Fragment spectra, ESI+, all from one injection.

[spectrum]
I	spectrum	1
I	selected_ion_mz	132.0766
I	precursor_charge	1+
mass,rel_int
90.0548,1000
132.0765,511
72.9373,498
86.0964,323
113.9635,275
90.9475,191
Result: Likely Creatine, CN(CC(=O)O)C(=N)N (C4H9N3O2, [M+H]+). Retention time: 27 s.

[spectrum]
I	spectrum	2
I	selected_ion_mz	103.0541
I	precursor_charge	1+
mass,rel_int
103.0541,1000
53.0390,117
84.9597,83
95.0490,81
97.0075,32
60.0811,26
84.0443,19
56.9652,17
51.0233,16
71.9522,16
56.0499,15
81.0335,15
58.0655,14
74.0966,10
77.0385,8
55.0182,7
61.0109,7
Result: Ion formula C8H7+; adduct and structure open. A better scan would help confirm this. Retention time: 30 s.

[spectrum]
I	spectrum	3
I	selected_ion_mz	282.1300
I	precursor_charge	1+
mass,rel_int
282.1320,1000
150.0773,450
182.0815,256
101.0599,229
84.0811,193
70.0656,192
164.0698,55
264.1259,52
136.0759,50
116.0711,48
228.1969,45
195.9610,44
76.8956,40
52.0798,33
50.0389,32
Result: Tentative composition C12H21NNaO5+. This ion alone may not settle the call. (p = 0.75). Retention time: 26 s.
Peak formulas, by exact mass: 70.0656 C4H8N+; 84.0811 C5H10N+; 101.0599 C5H9O2+; 116.0711 C5H10NO2+; 136.0759 C8H10NO+; 164.0698 C9H10NO2+; 182.0815 C9H12NO3+; 282.1320 C12H21NNaO5+ precursor

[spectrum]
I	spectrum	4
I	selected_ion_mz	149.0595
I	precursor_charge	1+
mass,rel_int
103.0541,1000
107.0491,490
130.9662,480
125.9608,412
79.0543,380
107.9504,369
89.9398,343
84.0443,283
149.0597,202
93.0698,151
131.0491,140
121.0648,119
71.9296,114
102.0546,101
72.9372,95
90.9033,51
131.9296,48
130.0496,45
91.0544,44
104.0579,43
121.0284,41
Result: C9H9O2+; most likely C9H8O2 as [M+H]+. No structure assigned. (p = 0.87). Retention time: 32 s.
Peak formulas, by exact mass: 79.0543 C6H7+ loss of C3H2O2; 91.0544 C7H7+ loss of C2H2O2; 93.0698 C7H9+ loss of C2O2; 103.0541 C8H7+ loss of CH2O2; 107.0491 C7H7O+ loss of C2H2O; 121.0284 C7H5O2+ loss of C2H4; 121.0648 C8H9O+ loss of CO; 131.0491 C9H7O+ loss of H2O; 149.0597 C9H9O2+ precursor

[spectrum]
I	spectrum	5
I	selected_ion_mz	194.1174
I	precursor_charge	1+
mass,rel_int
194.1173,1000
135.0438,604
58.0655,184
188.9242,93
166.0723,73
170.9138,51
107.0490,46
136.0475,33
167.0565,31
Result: Tentatively (4-carboxyphenyl)methyl-trimethylazanium, C[N+](C)(C)Cc1ccc(C(=O)O)cc1 (C11H16NO2, [M]+). (p = 0.55). Retention time: 28 s.
Structure candidates for C11H16NO2 [M]+, most likely first: 55% (4-carboxyphenyl)methyl-trimethylazanium, C[N+](C)(C)Cc1ccc(C(=O)O)cc1; 6% (3-carboxyphenyl)methyl-trimethylazanium, C[N+](C)(C)Cc1cccc(C(=O)O)c1; 39% none of these
Peak formulas, by exact mass: 58.0655 C3H8N+; 107.0490 C7H7O+ loss of C4H9NO; 135.0438 C8H7O2+ loss of C3H9N; 194.1173 C11H16NO2+ precursor

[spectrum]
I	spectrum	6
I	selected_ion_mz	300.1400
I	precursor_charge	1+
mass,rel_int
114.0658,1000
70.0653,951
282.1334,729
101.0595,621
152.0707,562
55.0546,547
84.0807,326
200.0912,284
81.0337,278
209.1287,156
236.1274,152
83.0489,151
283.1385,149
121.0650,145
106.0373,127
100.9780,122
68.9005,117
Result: By mass alone: 121.0650 C8H9O+, 101.0595 C5H9O2+, 84.0807 C5H10N+, 83.0489 C5H7O+, 81.0337 C5H5O+, 70.0653 C4H8N+, 55.0546 C4H7+. Retention time: 26 s.

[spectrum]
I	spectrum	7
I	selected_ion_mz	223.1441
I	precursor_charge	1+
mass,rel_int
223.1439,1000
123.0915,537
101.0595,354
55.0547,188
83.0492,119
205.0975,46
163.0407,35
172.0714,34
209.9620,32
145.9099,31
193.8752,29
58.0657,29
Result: Tentative composition C12H19N2O2+. (p = 0.84). Retention time: 32 s.
Peak formulas, by exact mass: 55.0547 C4H7+; 58.0657 C3H8N+; 83.0492 C5H7O+; 101.0595 C5H9O2+; 123.0915 C7H11N2+; 223.1439 C12H19N2O2+ precursor

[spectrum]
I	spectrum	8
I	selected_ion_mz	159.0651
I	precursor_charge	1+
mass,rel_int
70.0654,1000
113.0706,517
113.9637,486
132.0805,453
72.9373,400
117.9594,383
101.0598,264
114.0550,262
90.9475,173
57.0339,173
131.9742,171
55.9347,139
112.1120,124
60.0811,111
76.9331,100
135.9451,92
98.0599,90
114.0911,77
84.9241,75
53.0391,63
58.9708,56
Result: By mass alone: 114.0550 C5H8NO2+, 113.0706 C5H9N2O+, 101.0598 C5H9O2+, 98.0599 C5H8NO+, 57.0339 C3H5O+, 53.0391 C4H5+. Retention time: 30 s.

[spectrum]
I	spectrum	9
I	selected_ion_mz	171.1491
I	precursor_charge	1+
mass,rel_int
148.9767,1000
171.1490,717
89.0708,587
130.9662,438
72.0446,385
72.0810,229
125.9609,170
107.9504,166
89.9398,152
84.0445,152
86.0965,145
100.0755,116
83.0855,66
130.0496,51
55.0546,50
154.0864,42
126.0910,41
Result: Tentative composition C9H19N2O+. Retention time: 27 s.

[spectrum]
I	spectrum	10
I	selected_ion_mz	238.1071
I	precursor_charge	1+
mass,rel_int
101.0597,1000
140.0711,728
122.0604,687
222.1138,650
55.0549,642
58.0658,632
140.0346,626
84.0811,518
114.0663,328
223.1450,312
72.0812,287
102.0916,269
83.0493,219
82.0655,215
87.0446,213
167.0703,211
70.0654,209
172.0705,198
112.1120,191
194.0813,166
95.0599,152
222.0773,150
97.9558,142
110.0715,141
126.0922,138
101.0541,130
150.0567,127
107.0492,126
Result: C12H16NO4+; most likely C12H15NO4 as [M+H]+. No structure assigned. A better scan would help confirm this. (p = 0.85). Retention time: 27 s.
Structure candidates for C12H15NO4 [M+H]+, most likely first: 14% 4-(4-carboxybutylamino)benzoic acid, O=C(O)CCCCNc1ccc(C(=O)O)cc1; 86% none of these
Peak formulas, by exact mass: 55.0549 C4H7+; 58.0658 C3H8N+; 70.0654 C4H8N+; 72.0812 C4H10N+; 82.0655 C5H8N+; 83.0493 C5H7O+; 84.0811 C5H10N+; 87.0446 C4H7O2+; 101.0597 C5H9O2+; 102.0916 C5H12NO+; 107.0492 C7H7O+; 122.0604 C7H8NO+; 140.0346 C6H6NO3+ loss of C6H10O; 140.0711 C7H10NO2+ loss of C5H6O2; 167.0703 C9H11O3+ loss of C3H5NO; 194.0813 C10H12NO3+ loss of C2H4O

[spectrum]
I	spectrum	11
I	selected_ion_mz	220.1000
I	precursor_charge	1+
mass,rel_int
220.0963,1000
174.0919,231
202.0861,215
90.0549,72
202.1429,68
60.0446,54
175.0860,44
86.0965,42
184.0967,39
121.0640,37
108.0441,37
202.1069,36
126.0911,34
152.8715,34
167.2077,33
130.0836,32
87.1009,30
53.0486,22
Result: By mass alone: 126.0911 C7H12NO+, 90.0549 C3H8NO2+, 86.0965 C5H12N+, 60.0446 C2H6NO+. Retention time: 30 s.

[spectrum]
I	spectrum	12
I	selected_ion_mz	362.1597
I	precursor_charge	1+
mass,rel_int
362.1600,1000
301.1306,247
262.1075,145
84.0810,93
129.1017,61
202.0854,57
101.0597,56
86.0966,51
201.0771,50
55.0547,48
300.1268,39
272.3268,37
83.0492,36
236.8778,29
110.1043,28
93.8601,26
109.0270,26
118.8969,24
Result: By mass alone: 129.1017 C6H13N2O+, 101.0597 C5H9O2+, 86.0966 C5H12N+, 84.0810 C5H10N+, 83.0492 C5H7O+, 55.0547 C4H7+. Candidate ion formulas, none certain: C20H20N5O2+, score 0.13. Retention time: 29 s.

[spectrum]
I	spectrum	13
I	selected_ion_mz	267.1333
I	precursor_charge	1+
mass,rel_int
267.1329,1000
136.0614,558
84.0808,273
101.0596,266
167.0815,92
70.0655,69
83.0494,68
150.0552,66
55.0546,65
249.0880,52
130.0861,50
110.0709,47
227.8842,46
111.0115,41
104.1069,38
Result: Ion formula C13H19N2O4+; adduct and structure open. This ion alone may not settle the call. (p = 0.95). Retention time: 25 s.
Peak formulas, by exact mass: 55.0546 C4H7+; 70.0655 C4H8N+; 83.0494 C5H7O+; 84.0808 C5H10N+; 101.0596 C5H9O2+; 104.1069 C5H14NO+; 130.0861 C6H12NO2+; 150.0552 C8H8NO2+; 167.0815 C8H11N2O2+; 267.1329 C13H19N2O4+ precursor

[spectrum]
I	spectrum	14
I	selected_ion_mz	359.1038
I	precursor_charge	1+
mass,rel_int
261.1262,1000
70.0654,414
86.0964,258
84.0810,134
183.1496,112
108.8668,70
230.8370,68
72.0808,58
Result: Tentatively Phosphopantetheine, CC(C)(COP(=O)(O)O)C(O)C(=O)NCCC(=O)NCCS (C11H23N2O7PS, [M+H]+). Class: Organic phosphoric acids and derivatives. (p = 0.70). Retention time: 32 s.
Structure candidates for C11H23N2O7PS [M+H]+, most likely first: 70% Phosphopantetheine, CC(C)(COP(=O)(O)O)C(O)C(=O)NCCC(=O)NCCS; 7% 4'-Phosphopantetheine, CC(C)(COO[PH](=O)O)C(O)C(=O)NCCC(=O)NCCS; 3% CC(C)(CO)C(OP(=O)(O)O)C(=O)NCCC(=O)NCCS; 20% none of these
Peak formulas, by exact mass: 70.0654 C4H8N+; 72.0808 C4H10N+; 84.0810 C5H10N+; 86.0964 C5H12N+; 183.1496 C10H19N2O+; 261.1262 C11H21N2O3S+ loss of H3PO4

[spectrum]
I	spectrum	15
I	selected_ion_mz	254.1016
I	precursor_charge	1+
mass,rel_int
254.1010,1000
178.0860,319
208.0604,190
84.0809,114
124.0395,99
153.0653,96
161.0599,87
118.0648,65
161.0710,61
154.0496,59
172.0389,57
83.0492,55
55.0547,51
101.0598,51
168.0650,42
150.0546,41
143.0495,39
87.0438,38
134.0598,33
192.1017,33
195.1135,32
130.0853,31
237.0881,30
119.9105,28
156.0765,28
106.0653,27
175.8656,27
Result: Tentative composition C12H16NO5+. (p = 0.54). Retention time: 25 s.
Peak formulas, by exact mass: 55.0547 C4H7+; 83.0492 C5H7O+; 84.0809 C5H10N+; 87.0438 C4H7O2+; 101.0598 C5H9O2+; 106.0653 C7H8N+; 118.0648 C8H8N+; 124.0395 C6H6NO2+; 130.0853 C6H12NO2+; 134.0598 C8H8NO+; 143.0495 C10H7O+; 150.0546 C8H8NO2+; 154.0496 C7H8NO3+; 161.0599 C10H9O2+ loss of C2H7NO3; 168.0650 C8H10NO3+ loss of C4H6O2; 172.0389 C10H6NO2+ loss of C2H10O3; 178.0860 C10H12NO2+ loss of C2H4O3; 192.1017 C11H14NO2+ loss of CH2O3; 208.0604 C10H10NO4+ loss of C2H6O; 254.1010 C12H16NO5+ precursor

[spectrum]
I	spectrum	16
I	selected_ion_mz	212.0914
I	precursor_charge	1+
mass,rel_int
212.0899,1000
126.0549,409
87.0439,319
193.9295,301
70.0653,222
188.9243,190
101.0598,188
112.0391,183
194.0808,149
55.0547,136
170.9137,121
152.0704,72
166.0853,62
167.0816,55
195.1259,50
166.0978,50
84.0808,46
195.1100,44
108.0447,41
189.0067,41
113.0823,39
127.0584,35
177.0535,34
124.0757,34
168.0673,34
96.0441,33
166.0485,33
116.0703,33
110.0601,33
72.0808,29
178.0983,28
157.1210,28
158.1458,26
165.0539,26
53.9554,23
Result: C10H14NO4+; most likely C10H13NO4 as [M+H]+. No structure assigned. (p = 0.74). Retention time: 28 s.
Peak formulas, by exact mass: 55.0547 C4H7+; 70.0653 C4H8N+; 72.0808 C4H10N+; 84.0808 C5H10N+; 87.0439 C4H7O2+; 96.0441 C5H6NO+; 101.0598 C5H9O2+; 108.0447 C6H6NO+; 110.0601 C6H8NO+; 112.0391 C5H6NO2+; 116.0703 C5H10NO2+ loss of C5H4O2; 124.0757 C7H10NO+ loss of C3H4O3; 126.0549 C6H8NO2+ loss of C4H6O2; 152.0704 C8H10NO2+ loss of C2H4O2; 165.0539 C9H9O3+ loss of CH5NO; 166.0853 C9H12NO2+ loss of CH2O2; 177.0535 C10H9O3+ loss of H2O + NH3; 194.0808 C10H12NO3+ loss of H2O; 212.0899 C10H14NO4+ precursor

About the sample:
Sample origin: Rattus
Acquired on: Q Exactive
Study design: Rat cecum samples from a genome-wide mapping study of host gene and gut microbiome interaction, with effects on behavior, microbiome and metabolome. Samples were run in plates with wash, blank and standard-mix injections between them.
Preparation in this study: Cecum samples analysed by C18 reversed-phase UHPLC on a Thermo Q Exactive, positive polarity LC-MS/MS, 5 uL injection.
Material: cecum
Method: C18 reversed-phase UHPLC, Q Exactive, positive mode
Dataset: SEED - Rat Cecum
